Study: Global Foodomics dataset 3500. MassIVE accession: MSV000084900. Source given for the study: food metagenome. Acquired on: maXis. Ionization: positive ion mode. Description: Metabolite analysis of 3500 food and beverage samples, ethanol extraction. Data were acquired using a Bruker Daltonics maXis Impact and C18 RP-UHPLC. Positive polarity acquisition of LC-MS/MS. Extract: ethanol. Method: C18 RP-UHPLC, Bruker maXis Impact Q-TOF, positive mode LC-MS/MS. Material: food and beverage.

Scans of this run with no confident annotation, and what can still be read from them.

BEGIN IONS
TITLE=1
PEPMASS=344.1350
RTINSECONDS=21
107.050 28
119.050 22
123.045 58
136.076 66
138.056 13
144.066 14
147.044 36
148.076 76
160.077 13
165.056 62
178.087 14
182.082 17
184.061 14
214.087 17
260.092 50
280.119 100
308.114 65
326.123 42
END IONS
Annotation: Likely N-Fructosyl tyrosine, O=C(O)C(Cc1ccc(O)cc1)NCC1(O)OC(CO)C(O)C1O or a close isomer (C15H21NO8, [M+H]+). Likely class: Carboxylic acids and derivatives. (p = 0.81).
Structure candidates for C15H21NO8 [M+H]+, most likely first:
  0.16 N-(1-deoxy-fructopyranos-1-yl)-tyrosine betaine, O=C(O)C(Cc1ccc(O)cc1)NCC1(O)OCC(O)C(O)C1O
  0.16 N-Fructosyl tyrosine, O=C(O)C(Cc1ccc(O)cc1)NCC1(O)OC(CO)C(O)C1O
  0.04 O=C(O)C(Cc1ccc(O)cc1)NCC(=O)C(O)C(O)C(O)CO
  0.64 something else
Fragment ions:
  m/z 107.050 C7H7O+
  m/z 119.050 C8H7O+
  m/z 136.076 C8H10NO+
  m/z 138.056 C7H8NO2+
  m/z 144.066 C6H10NO3+
  m/z 147.044 C9H7O2+ loss of C6H15NO6
  m/z 148.076 C9H10NO+ loss of C6H12O7
  m/z 178.087 C10H12NO2+ loss of C5H10O6
  m/z 184.061 C8H10NO4+ loss of C7H12O4
  m/z 214.087 C13H12NO2+ loss of C2H10O6
  m/z 260.092 C14H14NO4+ loss of CH8O4
  m/z 280.119 C14H18NO5+ loss of CH2O2 + H2O
  m/z 308.114 C15H18NO6+ loss of 2 H2O
  m/z 326.123 C15H20NO7+ loss of H2O

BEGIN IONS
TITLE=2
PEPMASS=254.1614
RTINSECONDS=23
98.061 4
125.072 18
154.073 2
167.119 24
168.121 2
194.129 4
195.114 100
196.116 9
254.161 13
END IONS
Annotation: [M+H]+ of C11H19N5O2; a weak lead is Verpacamide A, NC(N)=NCCCC1NC(=O)C2CCCN2C1=O or something close to it. Likely class: Carboxylic acids and derivatives. (p = 0.59).
Structure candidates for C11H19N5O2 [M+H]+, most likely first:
  0.59 Verpacamide A, NC(N)=NCCCC1NC(=O)C2CCCN2C1=O
  0.41 something else
Fragment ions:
  m/z 167.119 C9H15N2O+ loss of C2H5N3O
  m/z 194.129 C10H16N3O+ loss of CH4N2O
  m/z 195.114 C10H15N2O2+ loss of CH5N3
  m/z 254.161 precursor

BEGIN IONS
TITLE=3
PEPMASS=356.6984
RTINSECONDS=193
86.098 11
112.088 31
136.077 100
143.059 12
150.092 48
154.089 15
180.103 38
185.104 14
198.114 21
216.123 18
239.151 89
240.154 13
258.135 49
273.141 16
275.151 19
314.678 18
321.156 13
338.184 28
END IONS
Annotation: Small ions: 136.077 C8H10NO+. Often a marker: 136.077 (tyrosine immonium); isomers are possible.

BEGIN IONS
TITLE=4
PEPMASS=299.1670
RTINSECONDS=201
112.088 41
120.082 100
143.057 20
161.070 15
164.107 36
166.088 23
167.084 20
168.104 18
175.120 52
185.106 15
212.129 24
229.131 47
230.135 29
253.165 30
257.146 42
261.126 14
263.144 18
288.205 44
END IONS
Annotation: No confident match or formula.

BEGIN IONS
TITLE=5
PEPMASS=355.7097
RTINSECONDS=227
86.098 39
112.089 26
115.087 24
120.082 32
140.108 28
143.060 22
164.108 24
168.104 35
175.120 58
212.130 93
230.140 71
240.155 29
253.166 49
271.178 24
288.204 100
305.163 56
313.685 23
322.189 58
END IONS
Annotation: Small ions: 143.060 C9H7N2+, 115.087 C5H11N2O+.

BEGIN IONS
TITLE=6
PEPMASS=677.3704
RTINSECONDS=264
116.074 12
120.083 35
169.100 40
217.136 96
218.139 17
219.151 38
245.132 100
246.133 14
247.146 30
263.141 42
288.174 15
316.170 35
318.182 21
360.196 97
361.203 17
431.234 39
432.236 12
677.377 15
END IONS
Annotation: Likely CC(NC(=O)C(NC(=O)C(N)Cc1ccccc1)C(C)C)C(=O)N1CCCC1C(=O)NC(Cc1ccccc1)C(=O)N1CCCC1C(=O)O or a close isomer (C36H48N6O7, [M+H]+). Likely class: Polypeptides. (p = 0.75).
Structure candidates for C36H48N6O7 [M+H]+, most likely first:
  0.75 CC(NC(=O)C(NC(=O)C(N)Cc1ccccc1)C(C)C)C(=O)N1CCCC1C(=O)NC(Cc1ccccc1)C(=O)N1CCCC1C(=O)O
  0.25 something else
Fragment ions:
  m/z 245.132 C19H17+
  m/z 263.141 C17H17N3+•
  m/z 288.174 C21H22N+
  m/z 316.170 C22H22NO+
  m/z 360.196 C24H26NO2+
  m/z 431.234 C27H31N2O3+

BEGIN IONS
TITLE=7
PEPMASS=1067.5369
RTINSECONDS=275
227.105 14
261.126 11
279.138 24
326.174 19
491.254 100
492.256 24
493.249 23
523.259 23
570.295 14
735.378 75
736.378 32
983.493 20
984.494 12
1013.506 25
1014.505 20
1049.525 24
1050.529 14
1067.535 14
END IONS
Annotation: Losses from the precursor: H2O to 1049.525, 3 H2O to 1013.506.

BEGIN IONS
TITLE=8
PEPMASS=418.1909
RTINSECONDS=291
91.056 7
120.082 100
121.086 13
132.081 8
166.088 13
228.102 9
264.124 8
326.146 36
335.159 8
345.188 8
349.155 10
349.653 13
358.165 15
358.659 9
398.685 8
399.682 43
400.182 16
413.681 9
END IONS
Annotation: Losses from the precursor: H2O to 400.182. Small ions: 132.081 C9H10N+.

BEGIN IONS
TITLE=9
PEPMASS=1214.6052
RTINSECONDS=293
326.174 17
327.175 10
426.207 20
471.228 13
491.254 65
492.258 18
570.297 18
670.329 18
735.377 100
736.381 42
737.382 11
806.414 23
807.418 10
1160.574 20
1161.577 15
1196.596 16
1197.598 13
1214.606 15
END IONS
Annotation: Losses from the precursor: H2O to 1196.596, 3 H2O to 1160.574.

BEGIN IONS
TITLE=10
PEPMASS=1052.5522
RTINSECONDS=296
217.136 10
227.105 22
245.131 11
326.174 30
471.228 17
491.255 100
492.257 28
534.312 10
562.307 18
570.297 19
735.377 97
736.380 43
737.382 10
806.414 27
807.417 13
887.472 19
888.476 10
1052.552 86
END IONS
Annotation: [M+H]+ of C55H73N9O12; a weak lead is CC(NC(=O)C(NC(=O)C(N)Cc1ccccc1)C(C)C)C(=O)N1CCCC1C(=O)NC(Cc1ccccc1)C(=O)N1CCCC1C(=O)NC(CCC(=O)O)C(=O)NC(C(=O)NC(Cc1ccccc1)C(=O)O)C(C)C or something close to it. Likely class: Carboxylic acids and derivatives. (p = 0.67).
Structure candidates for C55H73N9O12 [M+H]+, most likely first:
  0.67 CC(NC(=O)C(NC(=O)C(N)Cc1ccccc1)C(C)C)C(=O)N1CCCC1C(=O)NC(Cc1ccccc1)C(=O)N1CCCC1C(=O)NC(CCC(=O)O)C(=O)NC(C(=O)NC(Cc1ccccc1)C(=O)O)C(C)C
  0.33 something else
Fragment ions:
  m/z 326.174 C20H24NO3+
  m/z 1052.552 precursor

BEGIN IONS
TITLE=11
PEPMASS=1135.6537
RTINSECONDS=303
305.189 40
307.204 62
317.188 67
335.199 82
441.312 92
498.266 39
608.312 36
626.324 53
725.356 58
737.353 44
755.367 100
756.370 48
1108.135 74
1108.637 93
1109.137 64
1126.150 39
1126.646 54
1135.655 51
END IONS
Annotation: Losses from the precursor: HCN to 1108.637.

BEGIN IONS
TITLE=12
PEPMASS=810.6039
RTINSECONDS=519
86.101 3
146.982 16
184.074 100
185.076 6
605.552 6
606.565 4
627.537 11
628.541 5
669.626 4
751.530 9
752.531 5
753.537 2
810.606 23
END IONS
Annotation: Tentative composition C46H85NO8P+. A better scan would help confirm this.

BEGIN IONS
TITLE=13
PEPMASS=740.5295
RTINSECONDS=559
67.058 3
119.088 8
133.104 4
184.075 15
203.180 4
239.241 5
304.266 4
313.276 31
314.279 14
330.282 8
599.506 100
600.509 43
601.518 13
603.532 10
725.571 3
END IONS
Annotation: The ion is C39H75NNaO10+. Another ion of the same compound would help confirm this.

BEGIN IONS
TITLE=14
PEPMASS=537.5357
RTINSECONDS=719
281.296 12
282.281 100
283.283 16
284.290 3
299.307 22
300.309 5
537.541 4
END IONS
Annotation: [M+H]+ of C34H68N2O2; a weak lead is N-[2-(hexadecanoylamino)ethyl]hexadecanamide, CCCCCCCCCCCCCCCC(=O)NCCNC(=O)CCCCCCCCCCCCCCC or something close to it. Likely class: Fatty Acyls. (p = 0.68).
Structure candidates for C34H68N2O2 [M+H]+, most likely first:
  0.68 N-[2-(hexadecanoylamino)ethyl]hexadecanamide, CCCCCCCCCCCCCCCC(=O)NCCNC(=O)CCCCCCCCCCCCCCC
  0.32 something else
Fragment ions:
  m/z 281.296 C18H37N2+
  m/z 282.281 C18H36NO+
  m/z 299.307 C18H39N2O+
  m/z 537.541 precursor

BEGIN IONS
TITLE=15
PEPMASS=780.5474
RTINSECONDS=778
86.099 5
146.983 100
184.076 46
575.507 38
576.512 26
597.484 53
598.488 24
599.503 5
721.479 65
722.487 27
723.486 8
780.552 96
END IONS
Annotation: The ion is C42H80NNaO8P+. Likely class: Glycerophospholipids. (p = 0.98).
Fragment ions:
  m/z 184.076 C12H10NO+
  m/z 721.479 C39H71NaO8P+ loss of C3H9N
  m/z 722.487 C39H72NaO8P+•
  m/z 780.552 precursor

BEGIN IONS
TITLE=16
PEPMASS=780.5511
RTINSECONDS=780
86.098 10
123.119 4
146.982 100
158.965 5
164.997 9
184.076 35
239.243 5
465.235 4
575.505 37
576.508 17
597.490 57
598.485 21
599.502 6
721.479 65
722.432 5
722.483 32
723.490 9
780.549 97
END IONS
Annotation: C42H80NNaO8P+; most likely C42H80NO8P as [M+Na]+. No structure assigned. Likely class: Glycerophospholipids. (p = 0.74).
Fragment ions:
  m/z 146.982 C2H5NaO4P+
  m/z 184.076 C12H10NO+
  m/z 465.235 C23H39NaO6P+
  m/z 597.490 C39H65O4+ loss of C3H15NNaO4P
  m/z 721.479 C39H71NaO8P+ loss of C3H9N
  m/z 723.490 C39H73NaO8P+ loss of C3H7N
  m/z 780.549 precursor

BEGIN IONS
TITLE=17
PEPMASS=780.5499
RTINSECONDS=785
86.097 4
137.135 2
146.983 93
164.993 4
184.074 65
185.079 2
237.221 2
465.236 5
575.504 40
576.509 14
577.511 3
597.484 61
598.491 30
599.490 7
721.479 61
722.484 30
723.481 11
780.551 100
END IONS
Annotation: The ion is C42H80NNaO8P+. Likely class: Glycerophospholipids. (p = 0.98).
Fragment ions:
  m/z 86.097 C5H12N+
  m/z 465.236 C23H39NaO6P+
  m/z 598.491 C33H70NNaO4P+ loss of C9H10O4
  m/z 721.479 C39H71NaO8P+ loss of C3H9N
  m/z 780.551 precursor

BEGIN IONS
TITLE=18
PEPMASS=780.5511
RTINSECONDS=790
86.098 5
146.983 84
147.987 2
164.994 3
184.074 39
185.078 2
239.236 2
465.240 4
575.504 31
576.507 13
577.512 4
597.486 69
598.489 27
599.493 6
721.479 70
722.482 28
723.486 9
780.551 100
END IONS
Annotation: The ion is C42H80NNaO8P+. Likely class: Glycerophospholipids. (p = 0.98).
Fragment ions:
  m/z 465.240 C23H39NaO6P+
  m/z 721.479 C39H71NaO8P+ loss of C3H9N
  m/z 780.551 precursor
